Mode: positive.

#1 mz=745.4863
203.0253 7
219.0988 100 C11H13N3O2+•
672.3842 10
685.3365 8
687.5227 5
727.4675 15
728.5010 32
Interpretation: Tentatively CC(C)(C)c1cc(O)ccc1Cn1c(=O)n(Cc2cc(C(C)(C)C)c(O)c(C(C)(C)C)c2)c(=O)n(Cc2cc(C(C)(C)C)c(O)c(C(C)(C)C)c2)c1=O or a related isomer (C44H61N3O6, [M+NH4]+). Another ion of the same compound would help confirm this. Estimated probability 0.51. tR 11.0 min.

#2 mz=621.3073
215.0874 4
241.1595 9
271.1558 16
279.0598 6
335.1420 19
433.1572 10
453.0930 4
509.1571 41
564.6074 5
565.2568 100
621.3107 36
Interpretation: The ion is C33H51O7P2+. A better scan would help confirm this. Much of the strong signal is not assigned to this ion. tR 12.0 min.

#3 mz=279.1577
95.0851 43 C7H11+
109.1007 42 C8H13+
121.1006 13 C9H13+
123.0800 13 C8H11O+
123.1165 31 C9H15+
135.1164 13 C10H15+
137.0956 16 C9H13O+
137.1321 27 C10H17+
149.0230 74 C8H5O3+
149.1326 12 C11H17+
151.1481 14 C11H19+
163.1112 13 C11H15O+
173.1321 16 C13H17+
177.1268 12 C12H17O+
223.1688 11 C14H23O2+
243.1362 12
261.2206 22
279.1570 100 C16H23O4+ (precursor)
Interpretation: Ion C16H23O4+, likely [M+H]+ of C16H22O4; structure open. Class: Benzene and substituted derivatives. Estimated probability 0.93. tR 11.6 min.
Possible structures for C16H22O4 [M+H]+ (probability): Dibutyl phthalate, CCCCOC(=O)c1ccccc1C(=O)OCCCC, p=0.20 | Diisobutyl phthalate, CC(C)COC(=O)c1ccccc1C(=O)OCC(C)C, p=0.11 | MEHP, CCCCC(CC)COC(=O)c1ccccc1C(=O)O, p=0.06 | Octyl hydrogen phthalate, CCCCCCCCOC(=O)c1ccccc1C(=O)O, p=0.04 | none of these, p=0.59

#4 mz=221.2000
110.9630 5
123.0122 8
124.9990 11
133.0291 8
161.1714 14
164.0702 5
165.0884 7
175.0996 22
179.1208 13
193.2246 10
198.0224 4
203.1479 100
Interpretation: Tentative composition C14H25N2+. A better scan would help confirm this. Much of the strong signal is not assigned to this ion. tR 11.9 min.

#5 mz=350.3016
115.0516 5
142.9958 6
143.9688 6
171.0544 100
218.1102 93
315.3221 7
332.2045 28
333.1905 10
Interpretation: The ion is C20H41NNaO2+. Another ion of the same compound would help confirm this. tR 10.7 min.

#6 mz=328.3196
95.0850 11 C7H11+
97.1007 5 C7H13+
109.1007 8 C8H13+
123.1165 5 C9H15+
215.0697 4
267.2675 6 C18H35O+
310.3095 28 C20H40NO+
311.2935 91 C20H39O2+
328.3201 100 C20H42NO2+ (precursor)
Interpretation: Likely NAE 18:0, CCCCCCCCCCCCCCCCCC(=O)NCCO or a close isomer (C20H41NO2, [M+H]+). Class: Organonitrogen compounds. Estimated probability 0.70. tR 10.7 min.
Possible structures for C20H41NO2 [M+H]+ (probability): NAE 18:0, CCCCCCCCCCCCCCCCCC(=O)NCCO, p=0.70 | none of these, p=0.30

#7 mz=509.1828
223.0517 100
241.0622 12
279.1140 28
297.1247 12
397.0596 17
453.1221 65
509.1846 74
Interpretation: Likely metal adduct ion. Estimated probability 0.66. tR 12.0 min.

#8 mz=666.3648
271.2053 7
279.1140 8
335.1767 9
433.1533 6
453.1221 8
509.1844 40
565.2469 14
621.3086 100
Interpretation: Tentative formulas, best first: C35H58NO7P2+, score 0.43. Precursor loses C2H7N to 621.3086. tR 12.0 min.

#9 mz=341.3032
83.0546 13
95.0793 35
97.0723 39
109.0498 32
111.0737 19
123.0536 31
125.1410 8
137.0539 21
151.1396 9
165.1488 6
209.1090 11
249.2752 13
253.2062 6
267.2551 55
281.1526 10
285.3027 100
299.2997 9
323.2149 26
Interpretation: Tentative composition C21H41O3+. A better scan would help confirm this. Much of the strong signal is not assigned to this ion. tR 11.6 min.

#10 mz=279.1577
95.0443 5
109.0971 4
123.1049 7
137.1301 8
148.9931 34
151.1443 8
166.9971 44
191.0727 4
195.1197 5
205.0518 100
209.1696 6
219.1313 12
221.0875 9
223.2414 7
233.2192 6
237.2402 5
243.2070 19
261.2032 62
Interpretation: The ion is C16H23O4+. A better scan would help confirm this. Much of the strong signal is not assigned to this ion. tR 11.2 min.

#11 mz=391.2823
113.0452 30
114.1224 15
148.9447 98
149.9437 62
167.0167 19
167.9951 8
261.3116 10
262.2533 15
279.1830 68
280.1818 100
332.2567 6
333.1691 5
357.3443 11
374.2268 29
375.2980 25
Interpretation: Tentative composition C24H39O4+. A better scan would help confirm this. Much of the strong signal is not assigned to this ion. tR 12.2 min.

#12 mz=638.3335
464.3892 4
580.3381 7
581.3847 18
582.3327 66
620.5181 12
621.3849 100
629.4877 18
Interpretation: The ion is C33H54NO7P2+. Another ion of the same compound would help confirm this. Much of the strong signal is not assigned to this ion. tR 12.1 min.

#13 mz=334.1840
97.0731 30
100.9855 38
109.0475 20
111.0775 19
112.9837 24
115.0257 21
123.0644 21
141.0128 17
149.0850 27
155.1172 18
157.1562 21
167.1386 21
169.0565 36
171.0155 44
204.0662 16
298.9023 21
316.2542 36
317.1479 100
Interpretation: Tentative composition C15H28NO7+. A better scan would help confirm this. tR 11.6 min.

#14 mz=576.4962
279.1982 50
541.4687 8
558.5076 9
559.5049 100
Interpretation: Tentative composition C36H66NO4+. A better scan would help confirm this. Much of the strong signal is not assigned to this ion. tR 12.3 min.

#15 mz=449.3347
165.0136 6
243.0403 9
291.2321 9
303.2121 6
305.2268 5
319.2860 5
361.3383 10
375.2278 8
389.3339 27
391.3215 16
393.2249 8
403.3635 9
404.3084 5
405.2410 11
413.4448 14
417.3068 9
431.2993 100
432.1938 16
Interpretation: Tentative composition C26H45N2O4+. A better scan would help confirm this. tR 11.1 min.

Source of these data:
Source: Homo sapiens
Acquired on: LTQ Velos ETD
Study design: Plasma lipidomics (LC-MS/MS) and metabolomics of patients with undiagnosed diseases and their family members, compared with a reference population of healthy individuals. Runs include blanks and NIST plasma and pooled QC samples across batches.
Method: LC-MS/MS lipidomics, positive mode
Material: blood plasma
Clinical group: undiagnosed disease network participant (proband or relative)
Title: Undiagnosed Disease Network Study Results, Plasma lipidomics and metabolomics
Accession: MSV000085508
